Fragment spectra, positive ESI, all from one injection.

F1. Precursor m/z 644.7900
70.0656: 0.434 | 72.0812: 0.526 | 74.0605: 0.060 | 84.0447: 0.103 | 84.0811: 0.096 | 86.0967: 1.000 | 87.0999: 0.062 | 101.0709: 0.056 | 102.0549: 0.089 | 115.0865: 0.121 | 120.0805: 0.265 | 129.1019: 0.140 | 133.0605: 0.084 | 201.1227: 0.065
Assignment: By mass alone: 120.0805 C8H10N+, 115.0865 C5H11N2O+, 102.0549 C4H8NO2+, 101.0709 C4H9N2O+, 86.0967 C5H12N+, 84.0811 C5H10N+, 84.0447 C4H6NO+, 74.0605 C3H8NO+, 72.0812 C4H10N+, 70.0656 C4H8N+. Formula: undetermined. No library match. RT = 9.6 min

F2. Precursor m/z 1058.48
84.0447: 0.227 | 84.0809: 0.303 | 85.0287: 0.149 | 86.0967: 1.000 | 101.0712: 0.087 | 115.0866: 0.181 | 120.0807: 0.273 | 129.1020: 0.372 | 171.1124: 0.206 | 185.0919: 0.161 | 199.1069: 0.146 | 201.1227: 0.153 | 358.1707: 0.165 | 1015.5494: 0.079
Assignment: By mass alone: 120.0807 C8H10N+, 115.0866 C5H11N2O+, 101.0712 C4H9N2O+, 86.0967 C5H12N+, 85.0287 C4H5O2+, 84.0809 C5H10N+, 84.0447 C4H6NO+. Formula: undetermined. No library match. RT = 9.6 min

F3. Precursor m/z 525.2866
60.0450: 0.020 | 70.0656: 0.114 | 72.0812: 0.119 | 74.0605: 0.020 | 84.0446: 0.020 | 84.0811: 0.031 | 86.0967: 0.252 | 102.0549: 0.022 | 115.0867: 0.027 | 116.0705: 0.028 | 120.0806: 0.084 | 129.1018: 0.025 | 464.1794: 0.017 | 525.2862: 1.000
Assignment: By mass alone: 120.0806 C8H10N+, 116.0705 C5H10NO2+, 115.0867 C5H11N2O+, 102.0549 C4H8NO2+, 86.0967 C5H12N+, 84.0811 C5H10N+, 84.0446 C4H6NO+, 74.0605 C3H8NO+, 72.0812 C4H10N+, 70.0656 C4H8N+, 60.0450 C2H6NO+. Formula: undetermined. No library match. RT = 9.6 min

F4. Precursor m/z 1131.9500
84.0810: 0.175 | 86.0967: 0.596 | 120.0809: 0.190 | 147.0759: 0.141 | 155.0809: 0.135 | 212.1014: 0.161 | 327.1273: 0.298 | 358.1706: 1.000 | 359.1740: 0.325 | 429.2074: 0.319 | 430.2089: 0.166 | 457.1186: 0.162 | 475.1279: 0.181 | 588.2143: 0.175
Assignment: By mass alone: 120.0809 C8H10N+, 86.0967 C5H12N+, 84.0810 C5H10N+. Formula: undetermined. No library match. RT = 9.6 min

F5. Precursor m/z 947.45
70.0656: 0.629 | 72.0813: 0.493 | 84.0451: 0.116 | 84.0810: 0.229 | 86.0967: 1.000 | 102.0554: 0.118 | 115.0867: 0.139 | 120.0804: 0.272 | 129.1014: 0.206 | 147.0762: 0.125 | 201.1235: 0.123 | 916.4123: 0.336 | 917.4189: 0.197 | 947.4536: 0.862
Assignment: By mass alone: 147.0762 C5H11N2O3+, 120.0804 C8H10N+, 115.0867 C5H11N2O+, 102.0554 C4H8NO2+, 86.0967 C5H12N+, 84.0810 C5H10N+, 84.0451 C4H6NO+, 72.0813 C4H10N+, 70.0656 C4H8N+. Formula: undetermined. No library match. RT = 9.6 min

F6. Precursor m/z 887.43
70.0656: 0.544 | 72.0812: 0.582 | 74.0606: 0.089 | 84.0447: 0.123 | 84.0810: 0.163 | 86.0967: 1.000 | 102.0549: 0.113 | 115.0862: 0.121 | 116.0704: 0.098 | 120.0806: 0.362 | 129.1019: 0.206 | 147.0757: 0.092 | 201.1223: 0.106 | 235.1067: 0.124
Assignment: By mass alone: 120.0806 C8H10N+, 116.0704 C5H10NO2+, 115.0862 C5H11N2O+, 102.0549 C4H8NO2+, 86.0967 C5H12N+, 84.0810 C5H10N+, 84.0447 C4H6NO+, 74.0606 C3H8NO+, 72.0812 C4H10N+, 70.0656 C4H8N+. Formula: undetermined. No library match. RT = 9.6 min

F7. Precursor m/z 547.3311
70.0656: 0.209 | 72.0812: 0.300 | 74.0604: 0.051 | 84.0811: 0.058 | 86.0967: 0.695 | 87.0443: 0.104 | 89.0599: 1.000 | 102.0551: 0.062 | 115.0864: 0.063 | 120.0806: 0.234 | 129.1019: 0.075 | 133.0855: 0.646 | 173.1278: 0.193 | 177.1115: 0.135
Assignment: By mass alone: 120.0806 C8H10N+, 115.0864 C5H11N2O+, 102.0551 C4H8NO2+, 89.0599 C4H9O2+, 87.0443 C4H7O2+, 86.0967 C5H12N+, 84.0811 C5H10N+, 74.0604 C3H8NO+, 72.0812 C4H10N+, 70.0656 C4H8N+. Formula: undetermined. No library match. RT = 9.6 min

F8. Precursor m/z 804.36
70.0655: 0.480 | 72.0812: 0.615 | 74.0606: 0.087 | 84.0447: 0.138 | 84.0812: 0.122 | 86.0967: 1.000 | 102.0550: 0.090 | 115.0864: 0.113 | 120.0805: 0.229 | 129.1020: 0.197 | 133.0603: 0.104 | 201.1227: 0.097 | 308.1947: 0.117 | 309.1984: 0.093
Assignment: By mass alone: 120.0805 C8H10N+, 115.0864 C5H11N2O+, 102.0550 C4H8NO2+, 86.0967 C5H12N+, 84.0812 C5H10N+, 84.0447 C4H6NO+, 74.0606 C3H8NO+, 72.0812 C4H10N+, 70.0655 C4H8N+. Formula: undetermined. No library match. RT = 9.6 min

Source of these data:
Sample origin: Nostoc punctiforme
MS platform: Q Exactive
Preparation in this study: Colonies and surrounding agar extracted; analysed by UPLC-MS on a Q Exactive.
Extract: agar surrounding colonies
Strain: ATCC 29133 (PCC 73102)
Genotype: pks2 knockout
Title: Nostoc punctiforme ATCC 29133
